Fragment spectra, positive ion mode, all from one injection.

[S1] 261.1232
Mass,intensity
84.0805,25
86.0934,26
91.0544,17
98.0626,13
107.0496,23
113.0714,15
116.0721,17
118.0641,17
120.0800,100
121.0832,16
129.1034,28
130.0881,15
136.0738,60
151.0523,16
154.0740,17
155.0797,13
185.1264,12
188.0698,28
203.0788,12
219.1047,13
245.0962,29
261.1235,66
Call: Ion formula C14H17N2O3+; adduct and structure open. This scan alone may not settle the call. Retention time: 1.6 min.

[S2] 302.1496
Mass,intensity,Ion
84.0818,9,
86.0954,19,C5H12N+
87.1002,4,
110.0706,8,C5H8N3+
116.0678,3,
125.0686,4,
129.0992,9,
130.0811,4,
132.0818,3,
136.0753,3,C8H10NO+
143.1145,4,
144.0934,2,
146.0601,3,C9H8NO+
157.1335,8,
175.1174,3,
188.0691,18,C11H10NO2+
205.0967,29,C11H13N2O2+ loss of C5H7NO
242.1372,3,
251.1448,3,
269.1347,3,
284.1375,3,C16H18N3O2+ loss of H2O
302.1498,100,
Call: Likely formula C16H19N3O3 ([M+H]+, ion C16H20N3O3+). Class: Carboxylic acids and derivatives. Retention time: 1.6 min.
Chance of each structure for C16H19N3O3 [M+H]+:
  prolyltryptophan, O=C(O)C(Cc1c[nH]c2ccccc12)NC(=O)C1CCCN1, p=0.38
  none of these, p=0.62

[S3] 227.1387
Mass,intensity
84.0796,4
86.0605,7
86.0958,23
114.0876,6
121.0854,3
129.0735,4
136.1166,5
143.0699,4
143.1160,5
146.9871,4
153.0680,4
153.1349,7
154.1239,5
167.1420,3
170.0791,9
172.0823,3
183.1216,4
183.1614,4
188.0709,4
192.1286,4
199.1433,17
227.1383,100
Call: Likely formula C11H18N2O3 ([M+H]+, ion C11H19N2O3+). Retention time: 1.6 min.

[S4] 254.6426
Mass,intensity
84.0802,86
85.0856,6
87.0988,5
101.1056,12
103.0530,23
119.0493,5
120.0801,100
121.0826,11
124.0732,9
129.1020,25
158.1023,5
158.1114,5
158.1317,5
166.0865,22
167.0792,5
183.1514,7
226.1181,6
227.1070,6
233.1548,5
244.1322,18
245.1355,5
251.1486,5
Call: Formula: undetermined. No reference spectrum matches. Retention time: 1.6 min.

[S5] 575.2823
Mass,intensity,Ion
84.0801,11,C5H10N+
120.0811,58,
129.1016,21,
143.0795,18,
159.0741,12,
171.0750,16,C7H11N2O3+
216.0981,10,C8H14N3O4+
217.1332,54,C13H17N2O+
226.1206,15,
233.1462,11,
234.1072,11,C8H16N3O5+
244.1295,14,C10H18N3O4+
245.1266,29,C14H17N2O2+
260.1245,10,
314.1362,11,
331.1589,32,C13H23N4O6+
375.1483,29,C14H23N4O8+
428.2172,49,C23H30N3O5+
429.2113,15,
572.3120,21,
573.2828,22,
575.2824,100,C27H39N6O8+ (precursor)
Call: Best ion formula, uncertain: C27H39N6O8+. Retention time: 1.6 min.
Chance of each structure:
  NC(=O)CCC(NC(=O)C1CCCN1C(=O)C1CCCN1C(=O)C(N)Cc1ccccc1)C(=O)NC(CO)C(=O)O as [M+H]+, p=0.20
  CC(O)C(NC(=O)C(Cc1ccccc1)NC(=O)CN)C(=O)NC(Cc1ccccc1)C(=O)NC(CO)C(=O)O as [M+NH4]+, p=0.05
  none of these, p=0.75

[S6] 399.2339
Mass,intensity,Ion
84.0444,4,C4H6NO+
84.0793,4,C5H10N+
86.0960,10,C5H12N+
112.0858,4,C5H10N3+
116.0713,3,C5H10NO2+
120.0781,3,
129.1029,5,
136.0744,5,C8H10NO+
140.0797,4,
154.0603,3,C6H8N3O2+
158.0886,3,
159.0923,5,C10H11N2+
175.1186,2,C6H15N4O2+
181.1007,6,
183.1125,3,C9H15N2O2+
229.1541,3,C11H21N2O3+
240.1421,3,
256.1468,3,
268.1392,5,C11H18N5O3+
286.1522,20,
287.1547,4,
399.2351,100,C17H31N6O5+ (precursor)
Call: Likely formula C17H30N6O5 ([M+H]+, ion C17H31N6O5+). Retention time: 1.6 min.

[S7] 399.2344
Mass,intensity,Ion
84.0438,3,C4H6NO+
84.0799,3,C5H10N+
86.0966,9,C5H12N+
102.0536,2,
110.0699,3,C5H8N3+
115.0875,5,
116.0699,3,C5H10NO2+
129.0641,3,
129.1027,3,
143.0824,3,
159.0913,6,C10H11N2+
175.1184,3,C6H15N4O2+
181.0976,4,C9H13N2O2+
209.0935,6,C13H11N3+•
227.1006,5,
229.1543,3,C11H21N2O3+
251.1159,5,
268.1421,4,
284.1391,3,C16H18N3O2+
286.1491,22,C11H20N5O4+
287.1533,5,
399.2352,100,C17H31N6O5+ (precursor)
Call: Likely formula C17H30N6O5 ([M+H]+, ion C17H31N6O5+). Retention time: 1.7 min.

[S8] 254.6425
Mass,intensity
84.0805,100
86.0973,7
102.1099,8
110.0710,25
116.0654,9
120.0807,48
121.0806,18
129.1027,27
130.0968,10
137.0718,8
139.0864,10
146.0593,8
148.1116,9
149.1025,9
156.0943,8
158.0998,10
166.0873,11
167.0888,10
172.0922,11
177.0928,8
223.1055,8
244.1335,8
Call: Formula: undetermined. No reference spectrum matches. Retention time: 1.7 min.

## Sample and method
Study organism: Homo sapiens
Instrument: maXis
Study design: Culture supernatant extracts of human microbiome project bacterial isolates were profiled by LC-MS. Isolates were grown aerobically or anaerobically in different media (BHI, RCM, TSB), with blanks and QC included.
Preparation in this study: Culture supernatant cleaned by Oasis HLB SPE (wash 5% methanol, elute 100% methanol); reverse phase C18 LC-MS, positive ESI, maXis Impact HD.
Medium: reinforced clostridial medium
Method: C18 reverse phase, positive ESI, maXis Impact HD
Extract: SPE, 100% methanol elution
Strain: Klebsiella oxytoca MIT 10-5244
Setting: aerobic
Material: culture supernatant
Dataset: HMP cultures full set
